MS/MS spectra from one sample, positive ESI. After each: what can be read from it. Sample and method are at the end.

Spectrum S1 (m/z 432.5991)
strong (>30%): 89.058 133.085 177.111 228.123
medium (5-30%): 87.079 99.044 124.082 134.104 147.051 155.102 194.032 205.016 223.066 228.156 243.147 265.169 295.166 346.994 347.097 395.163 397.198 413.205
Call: Low-mass fragments fit 89.058 C4H9O2+. Commonly read as 89.058 (polyethylene glycol unit), though other structures fit. Retention 221 s.

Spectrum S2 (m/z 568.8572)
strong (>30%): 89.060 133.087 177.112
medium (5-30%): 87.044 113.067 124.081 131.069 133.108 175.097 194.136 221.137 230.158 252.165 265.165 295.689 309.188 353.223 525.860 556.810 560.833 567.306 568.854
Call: Low-mass fragments fit 89.060 C4H9O2+, 87.044 C4H7O2+. Commonly read as 89.060 (polyethylene glycol unit), though other structures fit. Retention 213 s.

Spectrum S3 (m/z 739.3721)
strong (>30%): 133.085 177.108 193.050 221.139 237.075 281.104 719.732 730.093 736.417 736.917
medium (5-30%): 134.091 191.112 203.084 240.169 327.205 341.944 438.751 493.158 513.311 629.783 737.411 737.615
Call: Best ion formula, uncertain: C34H59O17+. Another ion of the same compound would help confirm this. Some main peaks are unassigned, so the spectrum may be mixed. Retention 225 s.

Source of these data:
Sample origin: Homo sapiens
Acquired on: maXis
Preparation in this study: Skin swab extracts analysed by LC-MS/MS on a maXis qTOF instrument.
This injection: material: skin swab extract
Title: skin swabs
Tags: skin swabs, lesions
